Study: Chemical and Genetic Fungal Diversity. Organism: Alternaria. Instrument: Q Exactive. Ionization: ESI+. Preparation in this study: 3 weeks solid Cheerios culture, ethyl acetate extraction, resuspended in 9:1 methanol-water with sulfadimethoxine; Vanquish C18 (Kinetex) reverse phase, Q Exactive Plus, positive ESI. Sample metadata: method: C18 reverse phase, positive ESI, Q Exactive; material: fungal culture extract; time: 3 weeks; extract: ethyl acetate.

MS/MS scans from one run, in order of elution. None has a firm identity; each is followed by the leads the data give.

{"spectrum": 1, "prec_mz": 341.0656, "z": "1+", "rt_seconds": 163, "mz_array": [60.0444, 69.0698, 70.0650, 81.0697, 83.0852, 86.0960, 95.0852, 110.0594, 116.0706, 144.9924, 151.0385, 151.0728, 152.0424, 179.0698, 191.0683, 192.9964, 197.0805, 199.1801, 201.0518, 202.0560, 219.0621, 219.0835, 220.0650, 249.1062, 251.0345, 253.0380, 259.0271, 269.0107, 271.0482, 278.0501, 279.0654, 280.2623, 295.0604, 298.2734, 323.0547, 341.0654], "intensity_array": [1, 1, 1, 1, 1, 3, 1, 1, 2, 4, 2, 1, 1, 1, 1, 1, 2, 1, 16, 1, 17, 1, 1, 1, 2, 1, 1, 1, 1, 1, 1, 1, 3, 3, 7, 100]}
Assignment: Mass differences fit H2O to 323.0547, CH2O2 to 295.0604. Small ions: 116.0706 C5H10NO2+, 110.0594 C6H8NO+, 95.0852 C7H11+, 86.0960 C5H12N+, 81.0697 C6H9+, 70.0650 C4H8N+, 69.0698 C5H9+. Often a marker: 86.0960 (leucine or isoleucine immonium); isomers are possible.

{"spectrum": 2, "prec_mz": 210.1483, "z": "1+", "rt_seconds": 163, "mz_array": [55.0544, 69.0698, 70.0650, 71.0490, 79.0540, 83.0489, 86.0961, 91.0539, 93.0696, 101.0594, 105.0696, 107.0489, 107.0852, 108.0442, 109.0474, 121.0645, 121.1008, 125.0957, 131.0851, 132.0885, 145.1008, 149.0957, 150.0995, 153.0542, 163.1111, 164.1065, 165.0541, 167.1061, 181.1051, 183.0647, 183.1484, 191.1060, 192.0641, 192.1117, 193.0491, 210.1482], "intensity_array": [7, 10, 39, 16, 12, 7, 6, 6, 14, 7, 12, 7, 24, 9, 9, 23, 18, 13, 70, 15, 28, 58, 12, 11, 23, 6, 14, 66, 8, 6, 6, 30, 6, 7, 7, 100], "assignment": ["C4H7+ (C8H13NO2 lost)", "C5H9+ (C7H11NO2 lost)", "C4H8N+ (C8H12O2 lost)", "C4H7O+ (C8H13NO lost)", "C6H7+ (C6H13NO2 lost)", "C5H7O+ (C7H13NO lost)", "C5H12N+ (C7H8O2 lost)", "C7H7+ (C5H13NO2 lost)", "C7H9+ (C5H11NO2 lost)", "C5H9O2+ (C7H11N lost)", "C8H9+ (C4H11NO2 lost)", "C7H7O+ (C5H13NO lost)", "C8H11+ (C4H9NO2 lost)", "C6H6NO+ (C6H14O lost)", "", "C8H9O+ (C4H11NO lost)", "C9H13+ (C3H7NO2 lost)", "C8H13O+ (C4H7NO lost)", "C10H11+ (C2H9NO2 lost)", "", "C11H13+ (CH7NO2 lost)", "C10H13O+ (C2H7NO lost)", "", "", "C11H15O+ (CH5NO lost)", "C10H14NO+ (C2H6O lost)", "", "C10H15O2+ (C2H5N lost)", "", "", "", "", "", "", "", "C12H20NO2+ (precursor)"]}
Assignment: The ion is C12H20NO2+. A better scan would help confirm this. (p = 0.96)

{"spectrum": 3, "prec_mz": 235.1072, "z": "1+", "rt_seconds": 165, "mz_array": [72.0443, 106.0649, 114.0547, 130.0648, 146.0960, 148.0753, 149.0789, 158.0596, 161.0957, 165.0540, 175.0746, 176.0699, 185.0593, 189.0899, 191.0685, 192.1014, 207.1124, 217.0827, 218.0797], "intensity_array": [14, 3, 84, 24, 6, 100, 5, 16, 5, 3, 9, 8, 4, 10, 7, 9, 8, 21, 5], "assignment": ["C3H6NO+ (C9H9NO2 lost)", "", "C5H8NO2+ (C7H7NO lost)", "C9H8N+ (C3H7NO3 lost)", "C10H12N+ (C2H3NO3 lost)", "C9H10NO+ (C3H5NO2 lost)", "", "C10H8NO+ (C2H7NO2 lost)", "C11H13O+ (CH2N2O2 lost)", "", "C11H11O2+ (CH4N2O lost)", "C10H10NO2+ (C2H5NO lost)", "", "", "", "C11H14NO2+ (HNCO lost)", "C11H15N2O2+ (CO lost)", "", "C12H12NO3+ (NH3 lost)"]}
Assignment: [M+H]+ of C12H14N2O3; a weak lead is N-[3-(2-formamidophenyl)-3-oxopropyl]acetamide, CC(=O)NCCC(=O)c1ccccc1NC=O or something close to it. (p = 0.51).
Candidates for C12H14N2O3 [M+H]+, with the chance of each: N-[3-(2-formamidophenyl)-3-oxopropyl]acetamide, CC(=O)NCCC(=O)c1ccccc1NC=O, p=0.38; none of these, p=0.62

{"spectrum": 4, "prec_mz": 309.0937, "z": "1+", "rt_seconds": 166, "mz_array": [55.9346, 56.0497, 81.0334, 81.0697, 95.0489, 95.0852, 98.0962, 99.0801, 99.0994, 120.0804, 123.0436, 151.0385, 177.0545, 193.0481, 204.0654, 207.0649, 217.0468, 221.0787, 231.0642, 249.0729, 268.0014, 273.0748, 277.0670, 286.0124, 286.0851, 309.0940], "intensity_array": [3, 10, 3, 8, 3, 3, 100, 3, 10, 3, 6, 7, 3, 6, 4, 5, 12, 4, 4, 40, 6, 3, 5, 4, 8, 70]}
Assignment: C13H18NaO7+; most likely C13H18O7 as [M+Na]+. No structure assigned.

{"spectrum": 5, "prec_mz": 229.0941, "z": "1+", "rt_seconds": 168, "mz_array": [55.0544, 57.0337, 59.0492, 62.0601, 67.0542, 69.0698, 81.0697, 84.0806, 85.0646, 88.0391, 93.0697, 95.0854, 109.0283, 109.1010, 119.0851, 121.0646, 122.0680, 123.0801, 124.0833, 125.0596, 137.0231, 137.0959, 149.0594, 151.0743, 165.0896, 167.0701, 167.1064, 168.0735, 169.0742, 173.1170, 179.0707, 184.1336, 192.1109, 210.1220, 210.1482, 229.0950], "intensity_array": [5, 8, 9, 9, 32, 5, 10, 22, 11, 9, 12, 19, 10, 53, 7, 44, 7, 37, 6, 8, 7, 5, 18, 5, 6, 14, 7, 35, 5, 20, 6, 5, 7, 6, 18, 100], "assignment": ["C4H7+ (C7H7N2NaO2 lost)", "C3H5O+ (C8H9N2NaO lost)", "C3H7O+ (C8H7N2NaO lost)", "C2H8NO+ (C9H6NNaO lost)", "C5H7+ (C6H7N2NaO2 lost)", "C5H9+ (C6H5N2NaO2 lost)", "C6H9+ (C5H5N2NaO2 lost)", "C5H10N+ (C6H4NNaO2 lost)", "C5H9O+ (C6H5N2NaO lost)", "C3H6NO2+ (C8H8NNa lost)", "C7H9+ (C4H5N2NaO2 lost)", "C7H11+ (C4H3N2NaO2 lost)", "C6H5O2+ (C5H9N2Na lost)", "C8H13+ (C3HN2NaO2 lost)", "C9H11+ (C2H3N2NaO2 lost)", "C8H9O+ (C3H5N2NaO lost)", "", "C8H11O+ (C3H3N2NaO lost)", "", "C7H9O2+ (C4H5N2Na lost)", "", "C9H13O+ (C2HN2NaO lost)", "C9H9O2+ (C2H5N2Na lost)", "C9H11O2+ (C2H3N2Na lost)", "", "C10H10NNa+•", "", "", "", "", "", "", "", "", "", "C11H14N2NaO2+ (precursor)"]}
Assignment: Best ion formula, uncertain: C11H14N2NaO2+. Another ion of the same compound would help confirm this. (p = 0.75)

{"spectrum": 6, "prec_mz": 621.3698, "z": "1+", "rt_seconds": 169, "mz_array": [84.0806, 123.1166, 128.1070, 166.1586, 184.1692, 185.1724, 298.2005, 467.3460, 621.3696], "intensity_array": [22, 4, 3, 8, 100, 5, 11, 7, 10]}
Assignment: Small ions: 166.1586 C11H20N+, 84.0806 C5H10N+. Often a marker: 84.0806 (lysine or pipecolate immonium); isomers are possible.

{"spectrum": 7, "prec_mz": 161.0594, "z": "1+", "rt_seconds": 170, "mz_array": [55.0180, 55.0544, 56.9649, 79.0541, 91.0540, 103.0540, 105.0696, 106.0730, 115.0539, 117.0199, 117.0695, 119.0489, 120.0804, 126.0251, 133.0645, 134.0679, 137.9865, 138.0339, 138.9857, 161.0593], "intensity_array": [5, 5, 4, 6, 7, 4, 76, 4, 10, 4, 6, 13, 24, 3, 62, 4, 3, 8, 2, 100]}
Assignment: Mass differences fit CO to 133.0645, C2H2O to 119.0489, CH2O2 to 115.0539. Small ions: 117.0695 C9H9+, 115.0539 C9H7+, 105.0696 C8H9+, 103.0540 C8H7+, 91.0540 C7H7+, 79.0541 C6H7+, 55.0544 C4H7+, 55.0180 C3H3O+.

{"spectrum": 8, "prec_mz": 227.0910, "z": "1+", "rt_seconds": 171, "mz_array": [79.0541, 85.0646, 101.0595, 107.0489, 108.0442, 131.0852, 135.0437, 145.1008, 149.0957, 150.0906, 163.1112, 165.0881, 167.0698, 167.1062, 168.0733, 180.1013, 181.1047, 191.1061, 208.0962, 209.1165, 227.0907], "intensity_array": [5, 5, 5, 12, 6, 4, 7, 4, 6, 4, 8, 13, 100, 6, 4, 18, 3, 22, 8, 9, 25], "assignment": ["C6H7+ (C5H8O5 lost)", "C5H9O+ (C6H6O4 lost)", "C5H9O2+ (C6H6O3 lost)", "C7H7O+ (C4H8O4 lost)", "", "C10H11+ (CH4O5 lost)", "C8H7O2+ (C3H8O3 lost)", "", "C10H13O+ (CH2O4 lost)", "", "", "", "C9H11O3+ (C2H4O2 lost)", "", "", "", "", "", "", "", "C11H15O5+ (precursor)"]}
Assignment: C11H15O5+; most likely C11H14O5 as [M+H]+. No structure assigned. (p = 0.74)

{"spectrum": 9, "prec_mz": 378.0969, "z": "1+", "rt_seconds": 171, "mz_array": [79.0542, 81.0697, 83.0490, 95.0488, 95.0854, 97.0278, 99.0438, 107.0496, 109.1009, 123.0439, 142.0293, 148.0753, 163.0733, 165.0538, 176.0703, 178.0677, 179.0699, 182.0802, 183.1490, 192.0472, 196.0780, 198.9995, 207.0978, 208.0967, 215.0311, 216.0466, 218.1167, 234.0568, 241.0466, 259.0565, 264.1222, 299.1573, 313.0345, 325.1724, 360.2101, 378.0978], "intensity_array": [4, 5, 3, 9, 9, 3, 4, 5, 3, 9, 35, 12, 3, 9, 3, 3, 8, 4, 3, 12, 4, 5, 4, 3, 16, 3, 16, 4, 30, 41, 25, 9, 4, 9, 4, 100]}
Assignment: Formula candidates: C16H21NNaO6S+ (score 0.11, explains 85%). Small ions: 123.0439 C7H7O2+, 109.1009 C8H13+, 99.0438 C5H7O2+, 97.0278 C5H5O2+, 95.0854 C7H11+, 95.0488 C6H7O+, 83.0490 C5H7O+, 81.0697 C6H9+, 79.0542 C6H7+.

{"spectrum": 10, "prec_mz": 241.1063, "z": "1+", "rt_seconds": 172, "mz_array": [69.0698, 85.0282, 93.0698, 97.0646, 99.0438, 114.0911, 115.0750, 117.0695, 121.0645, 127.0387, 135.0801, 136.0752, 137.0594, 139.0386, 139.0750, 153.0542, 154.0851, 163.0748, 167.0699, 177.0907, 177.1266, 180.1011, 181.0854, 183.0649, 188.0701, 195.1008, 198.1118, 199.1154, 205.0858, 206.0806, 220.0849, 223.0959, 223.1300, 224.0912, 224.1254, 241.1053], "intensity_array": [13, 13, 10, 21, 15, 15, 15, 23, 24, 29, 21, 23, 31, 11, 27, 57, 16, 24, 37, 18, 13, 21, 57, 14, 35, 11, 21, 30, 12, 100, 12, 40, 11, 25, 10, 21], "assignment": ["C5H9+ (C7H8O5 lost)", "C4H5O2+ (C8H12O3 lost)", "C7H9+ (C5H8O5 lost)", "C6H9O+ (C6H8O4 lost)", "C5H7O2+ (C7H10O3 lost)", "", "C6H11O2+ (C6H6O3 lost)", "C9H9+ (C3H8O5 lost)", "C8H9O+ (C4H8O4 lost)", "C6H7O3+ (C6H10O2 lost)", "C9H11O+ (C3H6O4 lost)", "", "C8H9O2+ (C4H8O3 lost)", "C7H7O3+ (C5H10O2 lost)", "C8H11O2+ (C4H6O3 lost)", "C8H9O3+ (C4H8O2 lost)", "", "C10H11O2+ (C2H6O3 lost)", "C9H11O3+ (C3H6O2 lost)", "C11H13O2+ (CH2O2 + H2O lost)", "", "", "C10H13O3+ (C2H4O2 lost)", "C9H11O4+ (C3H6O lost)", "", "C11H15O3+ (CH2O2 lost)", "", "", "C12H13O3+ (2 H2O lost)", "", "", "C12H15O4+ (H2O lost)", "", "", "", "C12H17O5+ (precursor)"]}
Assignment: The ion is C12H17O5+. (p = 0.97)

{"spectrum": 11, "prec_mz": 426.0878, "z": "1+", "rt_seconds": 172, "mz_array": [57.0336, 81.0333, 83.0489, 95.0488, 97.0105, 97.0282, 99.0439, 105.0004, 111.0439, 113.0053, 121.0281, 121.0646, 122.0317, 125.0054, 127.0208, 132.9950, 137.0232, 139.0217, 139.0386, 145.0316, 149.0593, 151.0207, 167.0157, 171.0106, 173.0263, 177.0542, 185.0260, 195.0112, 195.0650, 203.0367, 211.0060, 213.0213, 215.0367, 241.0166, 243.0317, 255.0314], "intensity_array": [4, 8, 4, 9, 5, 7, 6, 7, 9, 17, 100, 4, 5, 6, 17, 35, 4, 6, 24, 6, 5, 5, 5, 4, 22, 6, 4, 4, 4, 6, 8, 6, 22, 4, 9, 4], "assignment": ["C3H5O+", "C5H5O+", "C5H7O+", "C6H7O+", "C5H5S+", "C5H5O2+", "C5H7O2+", "C3H5O2S+", "C6H7O2+", "C5H5OS+", "C7H5O2+", "C8H9O+", "", "C6H5OS+", "C6H7OS+", "C4H5O3S+", "C7H5O3+", "C7H7OS+", "C7H7O3+", "C6H9O2S+", "C9H9O2+", "C8H7OS+", "C8H7O2S+", "C7H7O3S+", "C7H9O3S+", "C10H9O3+", "C8H9O3S+", "C9H7O3S+", "C10H11O4+", "C8H11O4S+", "C9H7O4S+", "C9H9O4S+", "C9H11O4S+", "C10H9O5S+ (C5H15NO4S lost)", "C10H11O5S+ (C5H13NO4S lost)", "C11H11O5S+ (C4H13NO4S lost)"]}
Assignment: C15H24NO9S2+; most likely C15H20O9S2 as [M+NH4]+. No structure assigned. (p = 0.80)

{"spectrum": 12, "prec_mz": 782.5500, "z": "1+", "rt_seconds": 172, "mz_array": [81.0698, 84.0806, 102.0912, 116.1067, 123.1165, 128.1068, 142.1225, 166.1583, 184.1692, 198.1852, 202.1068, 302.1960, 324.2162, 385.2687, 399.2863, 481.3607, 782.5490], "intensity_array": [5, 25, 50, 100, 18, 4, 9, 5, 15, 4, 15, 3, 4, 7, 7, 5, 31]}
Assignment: Small ions: 166.1583 C11H20N+, 142.1225 C8H16NO+, 123.1165 C9H15+, 116.1067 C6H14NO+, 102.0912 C5H12NO+, 84.0806 C5H10N+, 81.0698 C6H9+. Often a marker: 84.0806 (lysine or pipecolate immonium); isomers are possible.

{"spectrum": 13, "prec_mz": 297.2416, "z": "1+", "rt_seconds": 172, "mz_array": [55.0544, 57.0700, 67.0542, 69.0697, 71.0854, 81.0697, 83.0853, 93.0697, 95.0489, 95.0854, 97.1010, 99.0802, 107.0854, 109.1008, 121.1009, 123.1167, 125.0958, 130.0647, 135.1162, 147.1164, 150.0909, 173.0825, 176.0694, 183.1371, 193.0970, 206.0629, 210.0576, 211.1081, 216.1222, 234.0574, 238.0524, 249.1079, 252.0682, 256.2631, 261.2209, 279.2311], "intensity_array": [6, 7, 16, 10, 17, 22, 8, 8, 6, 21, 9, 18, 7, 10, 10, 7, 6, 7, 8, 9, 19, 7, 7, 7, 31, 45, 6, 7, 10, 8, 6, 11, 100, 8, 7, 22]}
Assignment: The ion is C18H33O3+. Much of the strong signal is not assigned to this ion.

{"spectrum": 14, "prec_mz": 227.0368, "z": "1+", "rt_seconds": 174, "mz_array": [79.0541, 107.0489, 107.0853, 131.0853, 135.0437, 139.0209, 145.1008, 149.0053, 149.0957, 151.0208, 151.0727, 153.0365, 163.0209, 163.1112, 164.0767, 165.0365, 165.0881, 167.0157, 167.0699, 167.1061, 168.0733, 180.1011, 181.0313, 191.1062, 195.0984, 199.0418, 208.0964, 209.0262, 209.1169, 227.0369], "intensity_array": [27, 89, 4, 3, 49, 6, 4, 13, 13, 3, 3, 7, 3, 5, 3, 3, 19, 7, 100, 13, 4, 6, 13, 8, 4, 5, 4, 12, 6, 16], "assignment": ["C6H7+ (C4H4O4S lost)", "C7H7O+ (C3H4O3S lost)", "", "", "C8H7O2+ (C2H4O2S lost)", "C7H7OS+ (C3H4O3 lost)", "", "C8H5OS+ (C2H6O3 lost)", "", "", "", "C8H9OS+ (C2H2O3 lost)", "", "", "", "", "", "C8H7O2S+ (C2H4O2 lost)", "C9H11O3+ (COS lost)", "", "", "", "C9H9O2S+ (CH2O2 lost)", "", "", "C9H11O3S+ (CO lost)", "", "C10H9O3S+ (H2O lost)", "", "C10H11O4S+ (precursor)"]}
Assignment: Best ion formula, uncertain: C10H11O4S+. (p = 0.56).
Candidates for C10H10O4S [M+H]+, with the chance of each: 2-(1-hydroxy-2-oxo-2-phenylethyl)sulfanylacetic acid, O=C(O)CSC(O)C(=O)c1ccccc1, p=0.11; none of these, p=0.89

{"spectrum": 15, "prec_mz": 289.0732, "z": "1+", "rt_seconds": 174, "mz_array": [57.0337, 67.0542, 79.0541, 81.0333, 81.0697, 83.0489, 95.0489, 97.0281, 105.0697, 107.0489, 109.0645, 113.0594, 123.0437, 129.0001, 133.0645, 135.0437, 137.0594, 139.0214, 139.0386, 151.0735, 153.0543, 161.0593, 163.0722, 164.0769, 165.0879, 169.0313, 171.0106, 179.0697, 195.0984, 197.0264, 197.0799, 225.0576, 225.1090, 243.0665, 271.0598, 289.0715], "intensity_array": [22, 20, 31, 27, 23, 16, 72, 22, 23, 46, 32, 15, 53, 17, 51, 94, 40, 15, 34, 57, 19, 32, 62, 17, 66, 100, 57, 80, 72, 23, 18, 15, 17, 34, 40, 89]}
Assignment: Formula candidates: C12H17O6S+ (score 0.22, explains 69%). Mass differences fit CH2O2 + H2O to 225.0576. Small ions: 153.0543 C8H9O3+, 139.0386 C7H7O3+, 123.0437 C7H7O2+, 113.0594 C6H9O2+, 109.0645 C7H9O+, 107.0489 C7H7O+, 105.0697 C8H9+, 97.0281 C5H5O2+, 95.0489 C6H7O+, 83.0489 C5H7O+, 81.0697 C6H9+, 81.0333 C5H5O+, 79.0541 C6H7+, 67.0542 C5H7+, 57.0337 C3H5O+.

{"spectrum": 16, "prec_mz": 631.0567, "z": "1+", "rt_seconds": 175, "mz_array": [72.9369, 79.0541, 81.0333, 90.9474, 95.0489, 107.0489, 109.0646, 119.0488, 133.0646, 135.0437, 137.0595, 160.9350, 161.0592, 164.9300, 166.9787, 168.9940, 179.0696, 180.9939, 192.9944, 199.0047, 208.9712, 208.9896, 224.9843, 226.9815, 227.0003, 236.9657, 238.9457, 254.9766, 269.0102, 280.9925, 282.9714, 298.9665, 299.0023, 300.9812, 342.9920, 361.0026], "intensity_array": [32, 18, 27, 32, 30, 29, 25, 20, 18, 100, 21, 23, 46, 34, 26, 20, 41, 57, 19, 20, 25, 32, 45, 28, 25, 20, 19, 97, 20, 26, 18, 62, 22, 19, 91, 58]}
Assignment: Formula candidates: C24H23O18S+ (score 0.14, explains 81%). Small ions: 137.0595 C8H9O2+, 109.0646 C7H9O+, 107.0489 C7H7O+, 95.0489 C6H7O+, 81.0333 C5H5O+, 79.0541 C6H7+.
